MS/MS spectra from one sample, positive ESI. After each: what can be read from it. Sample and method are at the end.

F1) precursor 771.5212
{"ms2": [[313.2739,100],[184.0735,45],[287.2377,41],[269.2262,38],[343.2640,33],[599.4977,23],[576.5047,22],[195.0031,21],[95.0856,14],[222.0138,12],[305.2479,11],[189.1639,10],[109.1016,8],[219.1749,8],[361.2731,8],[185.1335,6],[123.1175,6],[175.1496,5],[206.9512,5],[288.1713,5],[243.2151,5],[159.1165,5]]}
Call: Low-mass fragments fit 123.1175 C9H15+, 109.1016 C8H13+, 95.0856 C7H11+. tR 42.0 min.

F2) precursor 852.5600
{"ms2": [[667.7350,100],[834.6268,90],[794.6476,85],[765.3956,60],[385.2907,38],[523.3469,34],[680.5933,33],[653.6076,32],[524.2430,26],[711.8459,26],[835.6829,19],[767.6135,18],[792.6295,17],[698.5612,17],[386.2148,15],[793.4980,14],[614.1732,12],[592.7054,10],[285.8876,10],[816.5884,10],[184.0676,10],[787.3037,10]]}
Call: Tentative composition C43H83NO13P+. Much of the strong signal is not assigned to this ion. tR 40.7 min.

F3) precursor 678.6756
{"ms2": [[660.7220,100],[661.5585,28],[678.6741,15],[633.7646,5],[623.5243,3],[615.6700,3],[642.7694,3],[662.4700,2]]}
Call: Likely inorganic or metal-containing ion. Estimated probability 0.65. tR 66.7 min.

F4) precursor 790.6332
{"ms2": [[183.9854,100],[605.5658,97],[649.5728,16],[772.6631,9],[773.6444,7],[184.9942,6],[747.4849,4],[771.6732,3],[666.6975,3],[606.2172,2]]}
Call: Tentative composition C44H89NO8P+. tR 66.2 min.

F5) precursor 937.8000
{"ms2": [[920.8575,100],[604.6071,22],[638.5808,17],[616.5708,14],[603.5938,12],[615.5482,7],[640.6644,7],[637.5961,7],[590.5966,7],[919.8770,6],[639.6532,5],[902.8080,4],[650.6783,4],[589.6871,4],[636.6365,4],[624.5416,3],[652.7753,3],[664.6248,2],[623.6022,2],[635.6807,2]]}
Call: Tentative composition C60H106NO6+. The selected precursor is its M+1 isotope peak. tR 69.9 min.

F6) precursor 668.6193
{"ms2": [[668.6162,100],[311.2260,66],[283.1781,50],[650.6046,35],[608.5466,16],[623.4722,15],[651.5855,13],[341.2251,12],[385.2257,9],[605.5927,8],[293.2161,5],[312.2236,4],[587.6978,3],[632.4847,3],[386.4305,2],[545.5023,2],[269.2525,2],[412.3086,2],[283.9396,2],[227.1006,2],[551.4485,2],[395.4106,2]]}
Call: Tentative composition C41H82NO5+. tR 60.0 min.

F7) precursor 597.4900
{"ms2": [[313.2742,100,"C19H37O3+"],[331.1310,74],[597.4879,60,"precursor"],[387.1943,40],[95.0858,20,"C7H11+"],[109.1015,15,"C8H13+"],[91.0545,15,"C7H7+"],[119.0857,14,"C9H11+"],[117.0699,13,"C9H9+"],[131.0858,13,"C10H11+"],[105.0702,9,"C8H9+"],[133.1014,8,"C10H13+"],[121.1014,8,"C9H13+"],[159.1179,8,"C12H15+"],[123.1172,7,"C9H15+"],[107.0860,7,"C8H11+"],[239.2373,7,"C16H31O+"],[201.1644,6,"C15H21+"],[195.0378,6],[145.1009,6,"C11H13+"],[93.0704,6,"C7H9+"],[311.2580,5,"C19H35O3+"]]}
Call: Tentative composition C39H65O4+. tR 38.5 min.

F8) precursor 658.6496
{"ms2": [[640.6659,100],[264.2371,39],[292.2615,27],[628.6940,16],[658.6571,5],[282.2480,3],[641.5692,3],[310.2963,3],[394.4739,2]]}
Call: The ion is C44H84NO2+. This scan alone may not settle the call. Much of the strong signal is not assigned to this ion. tR 64.9 min.

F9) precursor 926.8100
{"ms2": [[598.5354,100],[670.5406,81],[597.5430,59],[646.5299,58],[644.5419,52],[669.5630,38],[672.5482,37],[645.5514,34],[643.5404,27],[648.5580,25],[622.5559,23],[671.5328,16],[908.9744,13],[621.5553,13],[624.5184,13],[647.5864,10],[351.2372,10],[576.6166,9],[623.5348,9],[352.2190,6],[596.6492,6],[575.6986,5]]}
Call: Tentative composition C59H106NO6+. The selected precursor is its M+2 isotope peak. tR 68.9 min.

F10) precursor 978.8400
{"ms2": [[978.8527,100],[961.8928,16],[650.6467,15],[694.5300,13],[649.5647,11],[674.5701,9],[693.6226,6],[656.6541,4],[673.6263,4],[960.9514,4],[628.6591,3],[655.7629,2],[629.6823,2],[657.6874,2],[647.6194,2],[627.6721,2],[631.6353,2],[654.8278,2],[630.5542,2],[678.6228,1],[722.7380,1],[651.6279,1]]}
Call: Tentative composition C63H110NO6+. The selected precursor is its M+2 isotope peak. Estimated probability 0.66. tR 69.9 min.

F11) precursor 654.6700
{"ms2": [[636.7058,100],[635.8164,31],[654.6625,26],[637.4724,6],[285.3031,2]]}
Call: Likely inorganic or metal-containing ion. Estimated probability 0.65. tR 65.7 min.

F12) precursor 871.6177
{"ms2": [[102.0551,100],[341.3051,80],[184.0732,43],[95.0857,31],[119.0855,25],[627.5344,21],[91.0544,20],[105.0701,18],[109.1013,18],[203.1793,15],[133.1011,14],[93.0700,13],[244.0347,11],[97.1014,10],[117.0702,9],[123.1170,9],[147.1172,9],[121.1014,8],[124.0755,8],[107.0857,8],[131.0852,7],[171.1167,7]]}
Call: Low-mass fragments fit 171.1167 C13H15+, 147.1172 C11H15+, 133.1011 C10H13+, 131.0852 C10H11+, 123.1170 C9H15+, 121.1014 C9H13+, 119.0855 C9H11+, 117.0702 C9H9+, 109.1013 C8H13+, 107.0857 C8H11+, 105.0701 C8H9+, 102.0551 C4H8NO2+, 97.1014 C7H13+, 95.0857 C7H11+, 93.0700 C7H9+, 91.0544 C7H7+. Often a marker: 91.0544 (benzyl or tropylium); isomers are possible. tR 49.7 min.

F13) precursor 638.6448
{"ms2": [[284.2953,100,"C18H38NO+"],[620.6349,82,"C41H82NO2+ (loss of H2O)"],[354.3735,74,"C23H48NO+"],[266.2847,64,"C18H36N+"],[95.0858,14,"C7H11+"],[602.6244,13,"C41H80NO+ (loss of 2 H2O)"],[109.1015,10,"C8H13+"],[254.2846,8,"C17H36N+"],[283.2638,7,"C18H35O2+"],[311.2949,6,"C20H39O2+"],[97.1014,6,"C7H13+"],[302.3057,6,"C18H40NO2+"],[123.1171,4,"C9H15+"],[111.1169,3],[240.2683,2]]}
Call: Probably Cer 41:0;O2, C41H83NO3, as [M+H]+. Estimated probability 0.81. tR 64.8 min.

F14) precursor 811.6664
{"ms2": [[183.9924,100,"C7H5O4P+•"],[793.7002,20],[751.5934,16],[752.5604,14],[628.5756,2],[627.6385,2]]}
Call: Tentatively the lipid SM 42:3;O2 (C47H91N2O6P, [M+H]+). This ion alone may not settle the call. Estimated probability 0.57. tR 59.1 min.

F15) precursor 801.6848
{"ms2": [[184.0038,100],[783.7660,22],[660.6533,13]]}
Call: Tentative composition C46H94N2O6P+. tR 63.7 min.

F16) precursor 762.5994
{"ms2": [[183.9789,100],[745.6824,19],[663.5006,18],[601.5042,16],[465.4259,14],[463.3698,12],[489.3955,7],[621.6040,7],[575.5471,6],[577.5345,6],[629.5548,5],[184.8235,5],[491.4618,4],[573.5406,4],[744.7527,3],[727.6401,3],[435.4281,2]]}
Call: Tentative composition C42H85NO8P+. Likely class: Glycerophospholipids. Estimated probability 0.61. tR 66.2 min.

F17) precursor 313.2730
{"ms2": [[313.2744,100,"precursor"],[257.2479,13,"C16H33O2+ (loss of C3H4O)"],[95.0859,13,"C7H11+"],[109.1015,9,"C8H13+"],[123.1171,5,"C9H15+"],[239.2374,5,"C16H31O+ (loss of C3H6O2)"],[97.1015,4,"C7H13+"],[137.1329,2,"C10H17+"],[103.0757,2,"C5H11O2+"],[111.1171,1,"C8H15+"],[151.1483,1,"C11H19+"],[221.2267,1,"C16H29+ (loss of C3H8O3)"],[117.0911,1,"C6H13O2+"],[125.1329,1,"C9H17+"],[187.1693,1,"C11H23O2+"],[165.1642,1,"C12H21+"],[135.1170,1,"C10H15+"]]}
Call: Probably MG 16:0, C19H38O4, as [M+H-H2O]+. Estimated probability 0.74. tR 62.6 min.

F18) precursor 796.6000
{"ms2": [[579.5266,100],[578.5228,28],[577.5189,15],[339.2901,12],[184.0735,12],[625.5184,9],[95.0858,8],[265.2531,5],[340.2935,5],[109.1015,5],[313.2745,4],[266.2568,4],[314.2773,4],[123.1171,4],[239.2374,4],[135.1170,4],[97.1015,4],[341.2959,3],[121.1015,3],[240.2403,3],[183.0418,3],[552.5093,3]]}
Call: Low-mass fragments fit 109.1015 C8H13+, 95.0858 C7H11+. tR 47.5 min.

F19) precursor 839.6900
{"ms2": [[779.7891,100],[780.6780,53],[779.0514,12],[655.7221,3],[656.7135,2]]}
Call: Tentative composition C47H95N2NaO6P+. The selected precursor is its M+2 isotope peak. tR 66.3 min.

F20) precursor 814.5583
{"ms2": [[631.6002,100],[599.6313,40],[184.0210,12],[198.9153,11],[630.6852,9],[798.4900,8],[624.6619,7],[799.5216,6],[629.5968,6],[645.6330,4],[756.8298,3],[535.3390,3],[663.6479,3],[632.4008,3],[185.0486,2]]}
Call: Tentative composition C44H81NO10P+. tR 44.0 min.

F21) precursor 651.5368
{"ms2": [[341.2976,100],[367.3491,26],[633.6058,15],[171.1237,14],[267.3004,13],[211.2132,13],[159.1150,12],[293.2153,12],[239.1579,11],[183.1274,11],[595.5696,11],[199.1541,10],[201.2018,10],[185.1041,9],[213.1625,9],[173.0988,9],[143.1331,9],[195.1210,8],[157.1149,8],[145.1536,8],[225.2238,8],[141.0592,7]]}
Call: The ion is C43H71O4+. This scan alone may not settle the call. Much of the strong signal is not assigned to this ion. tR 46.8 min.

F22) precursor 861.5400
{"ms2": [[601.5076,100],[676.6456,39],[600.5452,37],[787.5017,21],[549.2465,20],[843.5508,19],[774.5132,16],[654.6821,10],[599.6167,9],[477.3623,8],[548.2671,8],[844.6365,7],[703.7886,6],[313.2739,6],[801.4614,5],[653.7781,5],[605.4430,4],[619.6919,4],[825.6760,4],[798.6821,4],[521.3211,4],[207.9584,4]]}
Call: Tentative composition C45H80O13P+. The selected precursor is its M+2 isotope peak. tR 41.0 min.

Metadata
Organism or sample type: Mus musculus
Acquired on: LTQ Orbitrap Velos
Study design: Mouse lungs were collected after infection with wild-type H7N9 influenza virus, mutant H7N9 viruses or mock inoculum. Lipidomics was measured at 1, 2, 4 and 7 days post infection to follow the host lipid response over time.
Material: lung
Method: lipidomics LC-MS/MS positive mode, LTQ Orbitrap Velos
Time: 4 days
Study: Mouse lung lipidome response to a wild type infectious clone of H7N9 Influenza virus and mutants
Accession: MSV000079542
